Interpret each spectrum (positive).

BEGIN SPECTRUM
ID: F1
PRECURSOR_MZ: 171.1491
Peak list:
83.0857	89 C6H11+
88.9527	172
89.0710	572 C3H9N2O+
90.9477	37
106.9632	33
124.9739	34
126.0551	28
129.9586	30
147.9454	13
147.9694	86
147.9900	12
171.1493	999 precursor
END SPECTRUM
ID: Likely formula C9H18N2O ([M+H]+, ion C9H19N2O+). tR 304 s.

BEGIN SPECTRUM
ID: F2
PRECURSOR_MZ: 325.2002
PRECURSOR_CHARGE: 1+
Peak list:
111.0441	45 C6H7O2+
115.0391	29
153.0547	88 C8H9O3+
181.0495	51 C9H9O4+
181.1224	24
191.1066	56 C12H15O2+
209.1174	999 C12H17O3+
219.1021	24
237.1123	976 C13H17O4+
251.1279	31
269.1383	226 C14H21O5+
293.1746	97 C17H25O4+
325.2011	51 precursor
END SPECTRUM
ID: Likely formula C18H28O5 ([M+H]+, ion C18H29O5+). tR 293 s.

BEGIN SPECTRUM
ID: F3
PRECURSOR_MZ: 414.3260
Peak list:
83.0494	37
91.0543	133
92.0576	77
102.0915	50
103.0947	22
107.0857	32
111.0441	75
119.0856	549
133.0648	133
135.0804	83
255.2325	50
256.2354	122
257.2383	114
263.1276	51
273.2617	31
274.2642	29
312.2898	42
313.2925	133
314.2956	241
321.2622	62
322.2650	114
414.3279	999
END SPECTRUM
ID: By mass alone: 119.0856 C9H11+, 111.0441 C6H7O2+, 107.0857 C8H11+, 102.0915 C5H12NO+, 91.0543 C7H7+, 83.0494 C5H7O+. tR 307 s.

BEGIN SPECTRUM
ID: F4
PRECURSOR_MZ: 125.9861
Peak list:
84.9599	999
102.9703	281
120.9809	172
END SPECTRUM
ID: Probably not a sample metabolite as such: calcium adduct ion, CaC3H4NO2+. tR 305 s.

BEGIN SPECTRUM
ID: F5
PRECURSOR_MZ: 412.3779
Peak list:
85.0649	37
91.0543	999 C7H7+
102.0914	101 C5H12NO+
116.1071	50 C6H14NO+
123.1170	29
208.1332	32
255.2318	355 C16H31O2+
272.2581	89 C16H34NO2+
300.1954	140
312.2893	510 C19H38NO2+
320.2583	897
412.3786	737 precursor
END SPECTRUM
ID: Likely formula C25H49NO3 ([M+H]+, ion C25H50NO3+). Likely class: Fatty Acyls. A better scan would help confirm this. tR 308 s.
Structure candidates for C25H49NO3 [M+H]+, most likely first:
CCCCCCCCCCCCCC(=O)OCCN1C(C)(C)CC(O)CC1(C)C (in silico), p=0.15
something else, p=0.85

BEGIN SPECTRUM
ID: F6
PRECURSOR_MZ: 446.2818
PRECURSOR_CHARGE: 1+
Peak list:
91.0543	264 C7H7+
119.0856	8
267.1509	15 C16H24ClO+
354.2198	329 C20H33ClNO2+
446.2823	999 precursor
END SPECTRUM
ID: Tentatively Strepthonium A, CC(C)(C)CC(C)(C)c1ccc(OCCOCC[N+](C)(C)Cc2ccccc2)c(Cl)c1 (C27H41ClNO2, [M]+). Likely class: Benzene and substituted derivatives. tR 314 s.
Structure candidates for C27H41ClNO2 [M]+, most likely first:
Strepthonium A, CC(C)(C)CC(C)(C)c1ccc(OCCOCC[N+](C)(C)Cc2ccccc2)c(Cl)c1, p=0.65
something else, p=0.35

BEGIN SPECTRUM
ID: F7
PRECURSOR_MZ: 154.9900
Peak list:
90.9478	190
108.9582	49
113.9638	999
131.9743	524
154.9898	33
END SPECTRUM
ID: Reads as inorganic or metal-containing ion. tR 303 s.

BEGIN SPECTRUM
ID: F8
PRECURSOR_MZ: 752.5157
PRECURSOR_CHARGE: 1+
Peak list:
87.0442	223 C4H7O2+
89.0598	999 C4H9O2+
114.8439	26
121.0650	177 C8H9O+
133.0861	674 C6H13O3+
147.0800	76 C10H11O+
149.0970	38
163.1122	45 C11H15O+
165.0910	45 C10H13O2+
175.0959	38
177.1127	149 C8H17O4+
219.0159	32
222.0538	28
233.1900	185 C16H25O+
277.2148	275
321.2415	57 C20H33O3+
327.6707	38
346.7245	41
456.9029	32
END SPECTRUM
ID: Tentatively CC(C)(C)CC(C)(C)c1ccc(OCCOCCOCCOCCOCCOCCOCCOCCOCCOCCOCCOCCO)cc1 (C38H70O13, [M+NH4]+). tR 312 s.
Structure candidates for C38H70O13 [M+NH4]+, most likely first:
CC(C)(C)CC(C)(C)c1ccc(OCCOCCOCCOCCOCCOCCOCCOCCOCCOCCOCCOCCO)cc1, p=0.58
CCCCCCCCc1ccc(OCCOCCOCCOCCOCCOCCOCCOCCOCCOCCOCCOCCO)cc1, p=0.08
something else, p=0.34

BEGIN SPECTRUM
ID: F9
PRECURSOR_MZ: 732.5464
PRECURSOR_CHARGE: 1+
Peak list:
81.0701	31
87.0443	37
88.8787	21
99.0807	111 C6H11O+
101.0962	84 C6H13O+
115.0755	267 C6H11O2+
117.0911	999 C6H13O2+
159.1381	21
163.0364	21
175.1331	429 C9H19O3+
184.0743	36
233.1748	191 C12H25O4+
291.2172	39
299.2990	22
447.3479	42
578.7343	22
END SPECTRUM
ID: Likely PPG (12), CC(O)COC(C)COC(C)COC(C)COC(C)COC(C)COC(C)COC(C)COC(C)COC(C)COC(C)COC(C)CO (C36H74O13, [M+NH4]+). tR 292 s.
Structure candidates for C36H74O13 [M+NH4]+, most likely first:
PPG (12), CC(O)COC(C)COC(C)COC(C)COC(C)COC(C)COC(C)COC(C)COC(C)COC(C)COC(C)COC(C)CO, p=0.89
something else, p=0.11

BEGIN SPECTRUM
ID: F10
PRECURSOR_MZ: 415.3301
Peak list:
83.0492	7
91.0542	107 C7H7+
92.0575	87
93.0609	23
95.0491	15 C6H7O+
113.0597	13 C6H9O2+
119.0855	32 C9H11+
131.0703	8
133.0648	264 C9H9O+
281.1383	8
301.1994	5
302.2017	14
303.2041	13
321.2613	21
322.2646	78 C24H34+•
323.2674	89
415.3307	999 precursor
END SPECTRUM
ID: Tentative composition C26H43N2O2+. Another ion of the same compound would help confirm this. tR 295 s.

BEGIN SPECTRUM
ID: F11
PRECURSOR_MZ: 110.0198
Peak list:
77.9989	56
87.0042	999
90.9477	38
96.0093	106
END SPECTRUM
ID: Probably not a sample metabolite as such: magnesium adduct ion, MgC2H4N3O+. tR 300 s.

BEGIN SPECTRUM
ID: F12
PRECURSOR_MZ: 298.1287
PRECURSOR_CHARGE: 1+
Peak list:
88.0217	352 C3H6NS+
95.0857	63 C7H11+
97.1011	27
116.0529	999 C5H10NS+
148.0250	72 C5H10NS2+
298.1290	133 precursor
END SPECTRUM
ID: Tentative composition C15H24NOS2+. tR 309 s.

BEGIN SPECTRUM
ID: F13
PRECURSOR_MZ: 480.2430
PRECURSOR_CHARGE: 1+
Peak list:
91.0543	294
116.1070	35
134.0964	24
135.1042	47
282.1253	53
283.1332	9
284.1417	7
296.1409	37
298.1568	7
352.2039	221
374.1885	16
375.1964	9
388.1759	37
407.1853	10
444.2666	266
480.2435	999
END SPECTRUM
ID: Neutral losses: HCl to 444.2666. By mass alone: 134.0964 C9H12N+, 116.1070 C6H14NO+, 91.0543 C7H7+. tR 304 s.

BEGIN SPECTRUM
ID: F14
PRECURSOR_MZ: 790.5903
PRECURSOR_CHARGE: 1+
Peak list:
87.0441	58 C4H7O2+
97.0650	52 C6H9O+
99.0804	70 C6H11O+
101.0960	75 C6H13O+
115.0755	232 C6H11O2+
117.0911	999 C6H13O2+
157.1226	48 C9H17O2+
159.1384	20
175.1331	410 C9H19O3+
233.1745	121 C12H25O4+
291.2175	49 C15H31O5+
447.3476	57
END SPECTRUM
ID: Likely CC(O)COC(C)COC(C)COC(C)COC(C)COC(C)COC(C)COC(C)COC(C)COC(C)COC(C)COC(C)COC(C)CO (C39H80O14, [M+NH4]+). tR 305 s.
Structure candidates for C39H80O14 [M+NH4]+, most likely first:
CC(O)COC(C)COC(C)COC(C)COC(C)COC(C)COC(C)COC(C)COC(C)COC(C)COC(C)COC(C)COC(C)CO, p=0.76
something else, p=0.24

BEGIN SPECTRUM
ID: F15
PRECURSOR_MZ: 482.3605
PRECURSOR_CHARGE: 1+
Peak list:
86.0966	88 C5H12N+
104.1071	999 C5H14NO+
124.9999	54 C2H6O4P+
184.0736	134 C5H15NO4P+
482.3606	207 precursor
END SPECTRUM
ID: Probably LPC O-16:0, C24H52NO6P, as [M+H]+. tR 310 s.

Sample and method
Organism or sample type: Homo sapiens
Acquired on: Q Exactive
Clinical group: no disease reported
Method: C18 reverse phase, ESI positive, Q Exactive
Extract: methanol-water (1:1)
Material: tooth powder
Data set: phase2 1000 teeth
MassIVE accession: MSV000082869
